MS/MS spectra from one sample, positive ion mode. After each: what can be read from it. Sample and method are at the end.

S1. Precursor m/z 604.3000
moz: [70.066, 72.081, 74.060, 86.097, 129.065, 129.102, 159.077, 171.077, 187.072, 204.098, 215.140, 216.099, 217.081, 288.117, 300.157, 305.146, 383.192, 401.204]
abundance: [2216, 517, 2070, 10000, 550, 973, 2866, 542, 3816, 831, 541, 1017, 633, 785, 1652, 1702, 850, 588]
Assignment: Small ions: 171.077 C7H11N2O3+, 159.077 C6H11N2O3+, 129.102 C6H13N2O+, 129.065 C5H9N2O2+, 86.097 C5H12N+, 74.060 C3H8NO+, 72.081 C4H10N+, 70.066 C4H8N+. No formula scored well. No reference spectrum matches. RT 1.3 min.

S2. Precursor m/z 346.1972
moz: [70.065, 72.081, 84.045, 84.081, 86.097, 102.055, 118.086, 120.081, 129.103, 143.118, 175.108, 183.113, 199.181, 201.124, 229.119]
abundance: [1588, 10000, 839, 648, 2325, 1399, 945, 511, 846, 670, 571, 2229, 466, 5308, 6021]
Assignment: C15H28N3O6+; most likely C15H27N3O6 as [M+H]+. No structure assigned. Confidence 0.99. RT 1.2 min.
Peaks: 70.065 = C4H8N+ | 72.081 = C4H10N+ | 84.045 = C4H6NO+ | 84.081 = C5H10N+ | 86.097 = C5H12N+ | 102.055 = C4H8NO2+ | 118.086 = C5H12NO2+ | 120.081 = C8H10N+ | 129.103 = C6H13N2O+ | 143.118 = C7H15N2O+ | 175.108 = C7H15N2O3+ loss of C8H13NO3 | 183.113 = C9H15N2O2+ loss of C6H13NO4 | 199.181 = C11H23N2O+ loss of C4H5NO5 | 201.124 = C9H17N2O3+ loss of C6H11NO3 | 229.119 = C10H17N2O4+ loss of C5H11NO2
Candidates for C15H27N3O6 [M+H]+, with the chance of each: Val-Glu-Val, CC(C)C(N)C(=O)NC(CCC(=O)O)C(=O)NC(C(=O)O)C(C)C (0.28) | Glu-Val-Val, CC(C)C(NC(=O)C(NC(=O)C(N)CCC(=O)O)C(C)C)C(=O)O (0.10) | something else (0.62)

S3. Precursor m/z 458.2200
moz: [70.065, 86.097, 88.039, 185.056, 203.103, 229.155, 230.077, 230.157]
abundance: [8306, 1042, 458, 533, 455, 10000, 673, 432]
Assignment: Small ions: 86.097 C5H12N+, 70.065 C4H8N+. No formula scored well. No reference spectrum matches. RT 1.6 min.

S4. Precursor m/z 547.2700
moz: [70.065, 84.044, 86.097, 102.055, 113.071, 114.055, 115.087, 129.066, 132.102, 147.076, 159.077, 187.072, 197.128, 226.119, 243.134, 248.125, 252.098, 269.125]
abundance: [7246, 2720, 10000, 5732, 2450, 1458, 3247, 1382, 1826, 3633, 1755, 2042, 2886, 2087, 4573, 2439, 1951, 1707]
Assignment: Small ions: 159.077 C6H11N2O3+, 147.076 C5H11N2O3+, 132.102 C6H14NO2+, 129.066 C5H9N2O2+, 115.087 C5H11N2O+, 114.055 C5H8NO2+, 113.071 C5H9N2O+, 102.055 C4H8NO2+, 86.097 C5H12N+, 84.044 C4H6NO+, 70.065 C4H8N+. No formula scored well. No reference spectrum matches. RT 1.1 min.

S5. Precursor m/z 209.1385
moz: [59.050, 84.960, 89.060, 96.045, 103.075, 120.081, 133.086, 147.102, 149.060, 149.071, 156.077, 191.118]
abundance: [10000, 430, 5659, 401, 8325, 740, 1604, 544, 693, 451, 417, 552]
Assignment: [M+H]+ of C9H20O5, probably COCCOCCOCCOCCO. Confidence 0.82. RT 1.1 min.
Peaks: 59.050 = C3H7O+ loss of C6H14O4 | 89.060 = C4H9O2+ loss of C5H12O3 | 103.075 = C5H11O2+ (piece *CCOCCOC) | 133.086 = C6H13O3+ loss of C3H8O2 | 147.102 = C7H15O3+ (piece *CCOCCOCCOC)
Candidates for C9H20O5 [M+H]+, with the chance of each: COCCOCCOCCOCCO (0.82) | something else (0.18)

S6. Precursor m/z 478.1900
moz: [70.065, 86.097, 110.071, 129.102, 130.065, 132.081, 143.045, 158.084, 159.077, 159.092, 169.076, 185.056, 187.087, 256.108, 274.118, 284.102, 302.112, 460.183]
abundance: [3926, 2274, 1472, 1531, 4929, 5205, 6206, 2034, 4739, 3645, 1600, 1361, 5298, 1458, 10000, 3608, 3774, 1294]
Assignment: Best ion formula, uncertain: C22H26F2N5O5+. Confidence 0.56. RT 1.9 min.
Peaks: 70.065 = C4H8N+ | 86.097 = C5H12N+ | 129.102 = C6H13N2O+ | 130.065 = C9H8N+ | 132.081 = C9H10N+ | 143.045 = C5H7N2O3+ | 159.077 = C6H11N2O3+ | 159.092 = C10H11N2+ | 169.076 = C11H9N2+ | 187.087 = C11H11N2O+ | 256.108 = C14H14N3O2+ | 274.118 = C14H16N3O3+ | 284.102 = C15H14N3O3+ loss of C7H12F2N2O2 | 302.112 = C15H16N3O4+ loss of C7H10F2N2O
Candidates for C22H25F2N5O5 [M+H]+, with the chance of each: CC(=O)NC(Cc1c[nH]c2ccccc12)C(=O)NC(CCC(=O)C=[N+]=[N-])C(=O)OC(CF)CF (0.14) | something else (0.86)

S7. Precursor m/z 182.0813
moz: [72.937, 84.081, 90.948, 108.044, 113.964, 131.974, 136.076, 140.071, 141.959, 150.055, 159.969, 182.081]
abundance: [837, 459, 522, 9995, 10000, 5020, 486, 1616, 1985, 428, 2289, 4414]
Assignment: C9H12NO3+; most likely C9H11NO3 as [M+H]+. No structure assigned. Much of the strong signal is not assigned to this ion. RT 1.0 min.

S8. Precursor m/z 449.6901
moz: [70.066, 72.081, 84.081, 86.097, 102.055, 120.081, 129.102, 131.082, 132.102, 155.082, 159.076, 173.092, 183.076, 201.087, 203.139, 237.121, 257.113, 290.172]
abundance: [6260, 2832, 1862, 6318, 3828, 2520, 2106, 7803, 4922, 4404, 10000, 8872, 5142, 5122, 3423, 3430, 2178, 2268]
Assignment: Small ions: 173.092 C7H13N2O3+, 159.076 C6H11N2O3+, 155.082 C7H11N2O2+, 132.102 C6H14NO2+, 131.082 C5H11N2O2+, 129.102 C6H13N2O+, 120.081 C8H10N+, 102.055 C4H8NO2+, 86.097 C5H12N+, 84.081 C5H10N+, 72.081 C4H10N+, 70.066 C4H8N+. No formula scored well. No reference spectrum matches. RT 1.2 min.

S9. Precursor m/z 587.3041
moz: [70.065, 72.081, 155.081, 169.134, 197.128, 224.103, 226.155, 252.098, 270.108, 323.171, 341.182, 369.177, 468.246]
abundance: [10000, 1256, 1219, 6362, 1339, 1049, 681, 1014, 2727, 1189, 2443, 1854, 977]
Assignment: Best ion formula, uncertain: C25H43N6O10+. Confidence 0.53. RT 1.7 min.
Peaks: 70.065 = C4H8N+ | 72.081 = C4H10N+ | 155.081 = C7H11N2O2+ | 169.134 = C9H17N2O+ | 197.128 = C10H17N2O2+ | 224.103 = C10H14N3O3+ | 226.155 = C11H20N3O2+ | 252.098 = C11H14N3O4+ | 270.108 = C11H16N3O5+ | 468.246 = C21H34N5O7+ loss of C4H9NO3

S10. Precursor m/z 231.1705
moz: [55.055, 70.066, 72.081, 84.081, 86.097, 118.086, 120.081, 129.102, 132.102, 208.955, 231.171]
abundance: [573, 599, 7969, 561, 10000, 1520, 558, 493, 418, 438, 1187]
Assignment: [M+H]+ of C11H22N2O3; a weak lead is ValylIsoleucine, CCC(C)C(NC(=O)C(N)C(C)C)C(=O)O or something close to it. Confidence 0.54. RT 1.3 min.
Peaks: 55.055 = C4H7+ loss of C7H16N2O3 | 70.066 = C4H8N+ loss of C7H15NO3 | 72.081 = C4H10N+ loss of C7H13NO3 | 84.081 = C5H10N+ loss of C6H13NO3 | 86.097 = C5H12N+ loss of C6H11NO3 | 118.086 = C5H12NO2+ loss of C6H11NO | 120.081 = C8H10N+ loss of C3H13NO3 | 129.102 = C6H13N2O+ loss of C5H10O2 | 132.102 = C6H14NO2+ loss of C5H9NO | 231.171 = C11H23N2O3+ (precursor)

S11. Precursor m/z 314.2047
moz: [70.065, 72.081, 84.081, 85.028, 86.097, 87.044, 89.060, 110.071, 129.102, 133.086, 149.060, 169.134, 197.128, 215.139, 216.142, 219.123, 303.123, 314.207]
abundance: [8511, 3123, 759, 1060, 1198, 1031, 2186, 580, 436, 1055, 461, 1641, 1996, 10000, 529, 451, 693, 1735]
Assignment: Small ions: 133.086 C6H13O3+, 110.071 C5H8N3+, 89.060 C4H9O2+, 87.044 C4H7O2+, 86.097 C5H12N+, 85.028 C4H5O2+, 84.081 C5H10N+, 72.081 C4H10N+, 70.065 C4H8N+. No formula scored well. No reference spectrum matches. RT 1.0 min.

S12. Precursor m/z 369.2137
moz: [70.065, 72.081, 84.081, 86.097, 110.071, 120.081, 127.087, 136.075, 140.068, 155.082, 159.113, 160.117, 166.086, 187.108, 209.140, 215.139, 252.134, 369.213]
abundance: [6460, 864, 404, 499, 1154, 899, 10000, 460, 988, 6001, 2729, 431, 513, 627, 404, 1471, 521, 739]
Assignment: Small ions: 159.113 C7H15N2O2+, 155.082 C7H11N2O2+, 127.087 C6H11N2O+, 120.081 C8H10N+, 110.071 C5H8N3+, 72.081 C4H10N+, 70.065 C4H8N+. Formula candidates: C17H29N4O5+ (93% of fragment height). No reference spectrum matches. RT 0.9 min.

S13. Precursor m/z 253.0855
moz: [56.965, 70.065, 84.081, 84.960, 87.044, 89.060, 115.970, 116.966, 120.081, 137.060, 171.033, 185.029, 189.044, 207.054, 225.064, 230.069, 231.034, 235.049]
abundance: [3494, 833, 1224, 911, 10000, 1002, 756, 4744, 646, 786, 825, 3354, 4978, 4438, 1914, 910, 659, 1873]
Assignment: Small ions: 120.081 C8H10N+, 89.060 C4H9O2+, 87.044 C4H7O2+, 84.081 C5H10N+, 70.065 C4H8N+. No formula scored well. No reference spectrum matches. RT 1.8 min.

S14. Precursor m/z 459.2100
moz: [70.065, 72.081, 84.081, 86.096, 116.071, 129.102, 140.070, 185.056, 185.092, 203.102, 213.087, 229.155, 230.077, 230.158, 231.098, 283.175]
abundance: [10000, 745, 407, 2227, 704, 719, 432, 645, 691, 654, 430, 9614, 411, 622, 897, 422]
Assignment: Small ions: 116.071 C5H10NO2+, 86.096 C5H12N+, 72.081 C4H10N+, 70.065 C4H8N+. No formula scored well. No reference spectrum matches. RT 1.9 min.

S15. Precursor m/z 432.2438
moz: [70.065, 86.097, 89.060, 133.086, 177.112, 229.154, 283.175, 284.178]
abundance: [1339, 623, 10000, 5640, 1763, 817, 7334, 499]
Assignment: Best ion formula, uncertain: C17H38NO11+. Confidence 0.61. RT 1.7 min.
Peaks: 89.060 = C4H9O2+ | 133.086 = C6H13O3+ | 177.112 = C8H17O4+ | 283.175 = C12H27O7+ loss of C5H11NO4
Candidates for C17H34O11 [M+NH4]+, with the chance of each: OCCOCCOCCOCCOCCOCCOC1OCC(O)C(O)C1O (in silico) (0.09) | O=C(O)OCCOCCOCCOCCOCCOCCOCCOCCO (0.08) | OCCOCCOCCOCCOCCOCCOC1OC(CO)C(O)C1O (in silico) (0.04) | something else (0.79)

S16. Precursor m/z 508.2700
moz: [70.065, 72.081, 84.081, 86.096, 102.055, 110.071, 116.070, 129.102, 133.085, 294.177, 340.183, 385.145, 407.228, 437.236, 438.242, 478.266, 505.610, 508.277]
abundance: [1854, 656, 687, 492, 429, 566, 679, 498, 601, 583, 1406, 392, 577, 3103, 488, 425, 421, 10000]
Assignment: Small ions: 129.102 C6H13N2O+, 116.070 C5H10NO2+, 110.071 C5H8N3+, 102.055 C4H8NO2+, 86.096 C5H12N+, 84.081 C5H10N+, 72.081 C4H10N+, 70.065 C4H8N+. No formula scored well. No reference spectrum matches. RT 1.8 min.

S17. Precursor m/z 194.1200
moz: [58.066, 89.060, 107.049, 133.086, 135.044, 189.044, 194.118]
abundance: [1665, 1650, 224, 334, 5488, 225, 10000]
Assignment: C11H16NO2+; most likely C11H15NO2 as [M+H]+. No structure assigned. Confidence 0.84. RT 1.7 min.
Peaks: 58.066 = C3H8N+ loss of C8H8O2 | 107.049 = C7H7O+ loss of C4H9NO | 135.044 = C8H7O2+ loss of C3H9N | 194.118 = C11H16NO2+ (precursor)
Candidates for C11H15NO2 [M+H]+, with the chance of each: Butyl 4-aminobenzoate, CCCCOC(=O)c1ccc(N)cc1 (0.20) | pentyl pyridine-4-carboxylate, CCCCCOC(=O)c1ccncc1 (0.04) | something else (0.76)

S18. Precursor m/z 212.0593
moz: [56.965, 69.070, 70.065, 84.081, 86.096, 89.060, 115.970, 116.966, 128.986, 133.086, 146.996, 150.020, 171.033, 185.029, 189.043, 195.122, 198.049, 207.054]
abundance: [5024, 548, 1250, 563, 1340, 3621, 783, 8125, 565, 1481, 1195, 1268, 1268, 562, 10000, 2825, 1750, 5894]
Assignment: Small ions: 133.086 C6H13O3+, 89.060 C4H9O2+, 86.096 C5H12N+, 84.081 C5H10N+, 70.065 C4H8N+, 69.070 C5H9+. No formula scored well. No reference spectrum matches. RT 1.8 min.

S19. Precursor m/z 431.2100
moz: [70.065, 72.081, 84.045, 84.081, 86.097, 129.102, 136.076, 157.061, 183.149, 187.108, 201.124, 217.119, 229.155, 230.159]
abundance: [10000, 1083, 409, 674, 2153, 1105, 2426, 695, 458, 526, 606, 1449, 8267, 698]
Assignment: Small ions: 157.061 C6H9N2O3+, 136.076 C8H10NO+, 129.102 C6H13N2O+, 86.097 C5H12N+, 84.081 C5H10N+, 72.081 C4H10N+, 70.065 C4H8N+. No formula scored well. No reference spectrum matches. RT 1.4 min.

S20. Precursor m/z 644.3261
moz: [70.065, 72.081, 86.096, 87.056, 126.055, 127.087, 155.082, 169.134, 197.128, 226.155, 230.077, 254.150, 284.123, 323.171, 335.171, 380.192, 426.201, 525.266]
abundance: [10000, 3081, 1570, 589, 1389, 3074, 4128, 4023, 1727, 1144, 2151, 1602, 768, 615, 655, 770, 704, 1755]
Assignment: Small ions: 169.134 C9H17N2O+, 155.082 C7H11N2O2+, 127.087 C6H11N2O+, 126.055 C6H8NO2+, 87.056 C3H7N2O+, 86.096 C5H12N+, 72.081 C4H10N+, 70.065 C4H8N+. No formula scored well. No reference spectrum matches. RT 1.9 min.

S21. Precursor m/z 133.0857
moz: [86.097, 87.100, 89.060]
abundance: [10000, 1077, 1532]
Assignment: Small ions: 89.060 C4H9O2+. No formula scored well. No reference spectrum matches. RT 1.5 min.

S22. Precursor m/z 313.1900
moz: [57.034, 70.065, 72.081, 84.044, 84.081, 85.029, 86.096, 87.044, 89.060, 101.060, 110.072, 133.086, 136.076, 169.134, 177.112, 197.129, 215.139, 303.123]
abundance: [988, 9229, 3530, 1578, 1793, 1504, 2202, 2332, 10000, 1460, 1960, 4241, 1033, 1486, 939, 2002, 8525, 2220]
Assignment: Small ions: 169.134 C9H17N2O+, 136.076 C8H10NO+, 133.086 C6H13O3+, 101.060 C5H9O2+, 89.060 C4H9O2+, 87.044 C4H7O2+, 86.096 C5H12N+, 85.029 C4H5O2+, 84.081 C5H10N+, 84.044 C4H6NO+, 72.081 C4H10N+, 70.065 C4H8N+, 57.034 C3H5O+. No formula scored well. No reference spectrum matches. RT 1.1 min.

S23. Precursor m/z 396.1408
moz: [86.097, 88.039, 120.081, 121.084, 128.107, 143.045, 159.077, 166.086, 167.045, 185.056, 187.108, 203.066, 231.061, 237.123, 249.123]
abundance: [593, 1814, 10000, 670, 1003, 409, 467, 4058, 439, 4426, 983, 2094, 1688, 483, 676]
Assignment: [M+H]+ of C17H21N3O8; a weak lead is Asp-Asp-Phe, NC(CC(=O)O)C(=O)NC(CC(=O)O)C(=O)NC(Cc1ccccc1)C(=O)O or something close to it. Confidence 0.53. RT 1.1 min.
Peaks: 86.097 = C5H12N+ | 88.039 = C3H6NO2+ | 120.081 = C8H10N+ | 128.107 = C7H14NO+ | 143.045 = C5H7N2O3+ | 159.077 = C6H11N2O3+ | 166.086 = C9H12NO2+ | 167.045 = C7H7N2O3+ | 185.056 = C7H9N2O4+ | 187.108 = C8H15N2O3+ | 203.066 = C7H11N2O5+ loss of C10H11NO3 | 231.061 = C8H11N2O6+ loss of C9H11NO2 | 237.123 = C12H17N2O3+ loss of C5H5NO5 | 249.123 = C13H17N2O3+ loss of C4H5NO5
Candidates for C17H21N3O8 [M+H]+, with the chance of each: Asp-Asp-Phe, NC(CC(=O)O)C(=O)NC(CC(=O)O)C(=O)NC(Cc1ccccc1)C(=O)O (0.53) | something else (0.47)

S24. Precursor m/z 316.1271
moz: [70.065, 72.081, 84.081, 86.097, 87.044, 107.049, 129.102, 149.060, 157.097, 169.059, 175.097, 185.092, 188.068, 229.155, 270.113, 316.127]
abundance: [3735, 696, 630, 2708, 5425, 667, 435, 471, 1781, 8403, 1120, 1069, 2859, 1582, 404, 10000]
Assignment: C14H19N3NaO4+; most likely C14H19N3O4 as [M+Na]+. No structure assigned. Another ion of the same compound would help confirm this. Confidence 0.80. RT 1.1 min.
Peaks: 70.065 = C4H8N+ | 72.081 = C4H10N+ | 84.081 = C5H10N+ | 86.097 = C5H12N+ | 87.044 = C4H7O2+ | 107.049 = C7H7O+ | 129.102 = C6H13N2O+ loss of C8H6NNaO3 | 149.060 = C9H9O2+ loss of C5H10N3NaO2 | 157.097 = C7H13N2O2+ loss of C7H6NNaO2 | 169.059 = C5H10N2NaO3+ loss of C9H9NO | 175.097 = C8H15O4+ loss of C6H4N3Na | 185.092 = C8H13N2O3+ loss of C6H6NNaO | 188.068 = C9H11NNaO2+ loss of C5H8N2O2 | 316.127 = C14H19N3NaO4+ (precursor)

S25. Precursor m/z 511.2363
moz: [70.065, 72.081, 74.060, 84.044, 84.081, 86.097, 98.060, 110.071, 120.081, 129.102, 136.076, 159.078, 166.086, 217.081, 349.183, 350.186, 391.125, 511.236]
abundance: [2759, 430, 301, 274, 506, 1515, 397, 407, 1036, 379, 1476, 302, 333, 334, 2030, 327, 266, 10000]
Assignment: Precursor loses C6H10O5 to 349.183. Small ions: 136.076 C8H10NO+, 120.081 C8H10N+, 110.071 C5H8N3+, 86.097 C5H12N+, 84.081 C5H10N+, 84.044 C4H6NO+, 74.060 C3H8NO+, 72.081 C4H10N+, 70.065 C4H8N+. No formula scored well. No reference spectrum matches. RT 1.9 min.

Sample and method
Source: Homo sapiens
Mass spectrometer: Q Exactive
Preparation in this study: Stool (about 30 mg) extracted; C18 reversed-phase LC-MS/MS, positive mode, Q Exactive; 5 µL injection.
Clinical group: inflammatory bowel disease
Method: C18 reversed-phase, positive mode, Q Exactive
Material: feces
Dataset: SEED - Hyperbaric
Repository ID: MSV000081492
